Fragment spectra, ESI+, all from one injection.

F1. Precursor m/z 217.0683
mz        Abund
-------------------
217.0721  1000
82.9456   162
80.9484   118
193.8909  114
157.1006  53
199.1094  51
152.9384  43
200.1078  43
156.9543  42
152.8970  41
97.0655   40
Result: Likely inorganic or metal-containing ion. A better scan would help confirm this. Estimated probability 0.78. Retention 0.7 min.

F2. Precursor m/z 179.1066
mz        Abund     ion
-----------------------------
179.1069  1000      C11H15O2+ (precursor)
161.0962  401       C11H13O+ loss of H2O
136.0885  92        C9H12O+•
138.0910  49
162.0914  44
120.8785  43
122.0604  41
133.1015  37        C10H13+ loss of CH2O2
137.0963  34
134.0967  28
122.0732  26
148.0757  25
91.0549   24        C7H7+ loss of C4H8O2
93.0707   23        C7H9+ loss of C4H6O2
95.0862   23        C7H11+ loss of C4H4O2
119.0859  21        C9H11+ loss of C2H4O2
121.0652  20        C8H9O+ loss of C3H6O
155.9333  18
87.0444   17        C4H7O2+ loss of C7H8
133.0654  16        C9H9O+ loss of C2H6O
151.0868  16
91.9501   14
151.0759  12
105.0701  12
156.0005  12
137.0603  11
107.0857  11
161.0745  11
120.0816  10
123.0806  10
83.0496   10
155.9746  10
136.9371  9
103.1008  8
Result: C11H15O2+; most likely C11H14O2 as [M+H]+. No structure assigned. Estimated probability 0.82. Retention 0.7 min.

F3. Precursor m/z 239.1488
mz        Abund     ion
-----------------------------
89.0603   1000      C4H9O2+ (*CCOCCO)
133.0860  422       C6H13O3+ (*CCOCCOCCO)
239.1458  180
151.0970  43        C6H15O4+ (*OCCOCCOCCO)
123.0808  41
195.1229  34
117.0553  32
179.1064  28
177.1131  24
165.0911  21
179.0695  20
161.0601  19
147.0803  19
228.8456  18
207.1007  17
107.0709  17
137.0954  16
193.0850  15
Result: Likely pentaethylene glycol, OCCOCCOCCOCCOCCO (C10H22O6, [M+H]+). Likely class: Organooxygen compounds. Estimated probability 0.89. Retention 0.8 min.
Ranked candidates for C10H22O6 [M+H]+: pentaethylene glycol, OCCOCCOCCOCCOCCO (0.89) | something else (0.11)

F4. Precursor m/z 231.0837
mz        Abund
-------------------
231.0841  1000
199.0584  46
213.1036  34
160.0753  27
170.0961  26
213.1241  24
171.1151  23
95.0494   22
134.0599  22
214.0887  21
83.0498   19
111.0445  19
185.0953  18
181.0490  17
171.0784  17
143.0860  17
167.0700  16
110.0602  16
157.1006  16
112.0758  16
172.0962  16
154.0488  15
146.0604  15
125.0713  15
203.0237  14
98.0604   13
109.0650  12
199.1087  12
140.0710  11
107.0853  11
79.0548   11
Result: Best ion formula, uncertain: C8H16NaO6+. A better scan would help confirm this. Retention 0.9 min.

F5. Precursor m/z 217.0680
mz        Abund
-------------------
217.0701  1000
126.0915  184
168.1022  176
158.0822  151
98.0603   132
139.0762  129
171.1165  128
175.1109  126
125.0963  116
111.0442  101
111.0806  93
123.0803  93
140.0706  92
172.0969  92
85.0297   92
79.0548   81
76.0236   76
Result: Best ion formula, uncertain: C7H14NaO6+. Another ion of the same compound would help confirm this. Retention 0.9 min.

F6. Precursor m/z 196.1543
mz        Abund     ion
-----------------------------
87.0447   1000      C4H7O2+
75.0447   518       C3H7O2+
85.0289   261       C4H5O2+
99.0446   232       C5H7O2+ loss of C3H15NO2
89.0603   224       C4H9O2+
129.0549  213
147.0652  192
90.0635   177
97.0288   166
115.0396  112
83.0497   103       C5H7O+
178.0860  101
178.1228  99
101.0602  92        C5H9O2+ loss of C3H13NO2
136.0758  87
134.0897  86
164.0704  54
111.0443  52
164.0925  51
122.0601  51
164.0570  51
137.0706  49
150.0906  45
146.0812  44
137.0801  41
112.0759  40
136.0397  40
144.9981  37
190.9541  37
150.1011  34
154.0860  34
172.9924  31
168.1391  29
136.1120  28
108.0816  26
110.0601  24
Result: C8H22NO4+; most likely C8H18O4 as [M+NH4]+. No structure assigned. Estimated probability 0.84. Retention 0.9 min.

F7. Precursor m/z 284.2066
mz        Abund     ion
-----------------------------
239.1491  1000      C10H23O6+ loss of C2H7N
89.0603   651       C4H9O2+
133.0860  621       C6H13O3+
152.0569  150
177.1122  91
267.1338  79
127.0395  69        C6H7O3+
153.0654  62
239.1050  61
99.0446   60        C5H7O2+
97.0291   56        C5H5O2+
87.0448   41        C4H7O2+
231.1024  40
128.0704  39
189.9161  37
110.0604  36
111.0451  36
93.0703   34
252.1299  33
98.0606   31
Result: [M+NH4]+ of C12H26O6; best candidate, uncertain: 3,6,9,12,15-Pentaoxaheptadecan-1-ol, CCOCCOCCOCCOCCOCCO. Estimated probability 0.52. Retention 0.9 min.
Ranked candidates for C12H26O6 [M+NH4]+: 3,6,9,12,15-Pentaoxaheptadecan-1-ol, CCOCCOCCOCCOCCOCCO (0.52) | something else (0.48)

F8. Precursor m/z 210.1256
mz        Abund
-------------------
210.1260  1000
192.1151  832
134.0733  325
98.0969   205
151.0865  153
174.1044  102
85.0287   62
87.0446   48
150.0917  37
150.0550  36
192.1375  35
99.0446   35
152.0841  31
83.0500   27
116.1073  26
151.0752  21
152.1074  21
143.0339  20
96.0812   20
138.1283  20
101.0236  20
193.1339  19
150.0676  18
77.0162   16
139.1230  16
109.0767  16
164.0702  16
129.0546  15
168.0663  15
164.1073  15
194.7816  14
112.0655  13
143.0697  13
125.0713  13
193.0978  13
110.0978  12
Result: Mass differences fit H2O to 192.1151, 2 H2O to 174.1044. Small ions: 98.0969 C6H12N+, 87.0446 C4H7O2+, 85.0287 C4H5O2+. Ranked ion formulas (unconfirmed): C8H21NO3P+ (68% of fragment height). Top candidate: [M+H]+ of C8H20NO3P. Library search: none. Retention 0.9 min.

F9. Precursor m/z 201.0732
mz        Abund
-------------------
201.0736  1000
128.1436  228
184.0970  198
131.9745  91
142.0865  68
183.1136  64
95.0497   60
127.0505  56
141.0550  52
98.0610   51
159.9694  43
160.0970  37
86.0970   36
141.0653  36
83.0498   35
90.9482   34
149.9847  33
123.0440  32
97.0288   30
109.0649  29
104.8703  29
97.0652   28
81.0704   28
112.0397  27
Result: Small ions: 127.0505 C5H7N2O2+. No formula scored well. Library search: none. Retention 1.0 min.

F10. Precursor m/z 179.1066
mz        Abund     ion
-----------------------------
179.1067  1000      C11H15O2+ (precursor)
161.0961  204       C11H13O+ loss of H2O
162.0912  103
136.0884  56        C9H12O+•
122.0728  45        C8H10O+•
133.1011  33        C10H13+ loss of CH2O2
137.0960  28
148.0759  23
87.0445   20        C4H7O2+ loss of C7H8
95.0861   20        C7H11+ loss of C4H4O2
105.0702  19        C8H9+ loss of C3H6O2
134.0967  19
91.0547   19        C7H7+ loss of C4H8O2
119.0860  18        C9H11+ loss of C2H4O2
95.0497   17        C6H7O+ loss of C5H8O
134.0601  16
121.0647  16        C8H9O+ loss of C3H6O
85.0288   15        C4H5O2+ loss of C7H10
135.0809  14        C9H11O+ loss of C2H4O
151.0867  13
93.0704   13        C7H9+ loss of C4H6O2
109.1015  12        C8H13+ loss of C3H2O2
79.0548   11        C6H7+
133.0654  11        C9H9O+ loss of C2H6O
147.0470  10
120.0811  10
77.0064   10
99.0442   10        C5H7O2+ loss of C6H8
151.0757  9         C9H11O2+ loss of C2H4
137.0711  8
123.0919  8
124.0764  8
161.0708  8
143.0858  7
107.0863  7
111.0443  6
Result: C11H15O2+; most likely C11H14O2 as [M+H]+. No structure assigned. Estimated probability 0.88. Retention 1.0 min.

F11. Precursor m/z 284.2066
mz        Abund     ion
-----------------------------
239.1492  1000      C10H23O6+ loss of C2H7N
89.0604   525       C4H9O2+
133.0862  497       C6H13O3+
177.1120  68
127.0396  56        C6H7O3+
267.1357  51
97.0292   48        C5H5O2+
266.1494  45
199.0605  36
85.0290   31
83.0496   30
111.0439  27
167.7984  26
110.0320  24
Result: [M+NH4]+ of C12H26O6; best candidate, uncertain: 3,6,9,12,15-Pentaoxaheptadecan-1-ol, CCOCCOCCOCCOCCOCCO. Likely class: Organooxygen compounds. Estimated probability 0.53. Retention 1.0 min.
Ranked candidates for C12H26O6 [M+NH4]+: 3,6,9,12,15-Pentaoxaheptadecan-1-ol, CCOCCOCCOCCOCCOCCO (0.53) | something else (0.47)

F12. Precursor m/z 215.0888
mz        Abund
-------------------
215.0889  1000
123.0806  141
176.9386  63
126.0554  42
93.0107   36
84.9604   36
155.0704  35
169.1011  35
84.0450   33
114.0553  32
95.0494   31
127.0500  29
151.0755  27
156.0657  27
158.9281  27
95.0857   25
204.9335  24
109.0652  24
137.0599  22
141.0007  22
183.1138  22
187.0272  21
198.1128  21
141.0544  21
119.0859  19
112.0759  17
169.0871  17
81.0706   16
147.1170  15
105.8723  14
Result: Best ion formula, uncertain: C8H16NaO5+. A better scan would help confirm this. Retention 1.1 min.

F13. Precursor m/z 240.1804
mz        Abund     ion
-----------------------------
195.1229  1000      C8H19O5+ loss of C2H7N
89.0603   524       C4H9O2+
133.0861  362
177.1123  55        C8H17O4+ loss of C2H9NO
151.0968  54        C6H15O4+ (*OCCOCCOCCO)
107.0708  46        C4H11O3+ (*OCCOCCO)
223.1084  31
99.0446   29
134.0893  27
181.0972  26
159.0655  20
222.1125  20
90.0636   20
87.0448   19
222.1495  16
138.0915  13
111.0443  13
85.0290   12
127.0867  11
81.0340   11
Result: Likely 3,6,9,12-Tetraoxatetradecan-1-ol, CCOCCOCCOCCOCCO (C10H22O5, [M+NH4]+). Estimated probability 0.72. Retention 1.1 min.
Ranked candidates for C10H22O5 [M+NH4]+: 3,6,9,12-Tetraoxatetradecan-1-ol, CCOCCOCCOCCOCCO (0.72) | something else (0.28)

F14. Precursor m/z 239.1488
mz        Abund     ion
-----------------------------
89.0603   1000      C4H9O2+ (*CCOCCO)
133.0861  456       C6H13O3+ (*CCOCCOCCO)
123.0808  60
177.1125  36
151.0968  34
107.0707  29
117.0550  28
179.1062  27
193.1218  21
222.1133  21
87.0447   20
221.0936  19
179.0693  19
207.1141  17
221.1307  17
221.1162  16
107.0859  16
180.1013  16
119.0860  15
124.0758  15
194.1178  14
195.1237  14
178.0855  14
175.1117  14
137.0963  13
83.0497   12
95.0864   12
165.0910  11
85.0288   11
96.0446   10
Result: Likely pentaethylene glycol, OCCOCCOCCOCCOCCO (C10H22O6, [M+H]+). Likely class: Organooxygen compounds. Estimated probability 0.88. Retention 1.1 min.
Ranked candidates for C10H22O6 [M+H]+: pentaethylene glycol, OCCOCCOCCOCCOCCO (0.88) | something else (0.12)

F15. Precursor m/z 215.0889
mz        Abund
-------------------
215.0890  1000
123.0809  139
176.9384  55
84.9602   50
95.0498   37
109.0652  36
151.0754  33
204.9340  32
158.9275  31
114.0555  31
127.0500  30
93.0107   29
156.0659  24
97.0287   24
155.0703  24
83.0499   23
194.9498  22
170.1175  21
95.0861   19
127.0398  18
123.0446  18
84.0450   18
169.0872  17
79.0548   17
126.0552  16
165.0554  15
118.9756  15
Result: Best ion formula, uncertain: C8H16NaO5+. A better scan would help confirm this. Retention 1.2 min.

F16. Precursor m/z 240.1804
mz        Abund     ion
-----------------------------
195.1230  1000      C8H19O5+ loss of C2H7N
89.0603   535       C4H9O2+
133.0861  333
177.1124  65        C8H17O4+ loss of C2H9NO
151.0964  50        C6H15O4+ (*OCCOCCOCCO)
107.0708  36
87.0445   18
90.0635   18
159.0651  16
223.1078  16
181.0980  15
222.1499  14
134.0889  12
222.1129  12
141.0547  11
127.0394  10
Result: Likely 3,6,9,12-Tetraoxatetradecan-1-ol, CCOCCOCCOCCOCCO (C10H22O5, [M+NH4]+). Likely class: Organooxygen compounds. Estimated probability 0.73. Retention 1.2 min.
Ranked candidates for C10H22O5 [M+NH4]+: 3,6,9,12-Tetraoxatetradecan-1-ol, CCOCCOCCOCCOCCO (0.73) | something else (0.27)

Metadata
Source given for the study: environmental samples
Acquired on: Q Exactive
Study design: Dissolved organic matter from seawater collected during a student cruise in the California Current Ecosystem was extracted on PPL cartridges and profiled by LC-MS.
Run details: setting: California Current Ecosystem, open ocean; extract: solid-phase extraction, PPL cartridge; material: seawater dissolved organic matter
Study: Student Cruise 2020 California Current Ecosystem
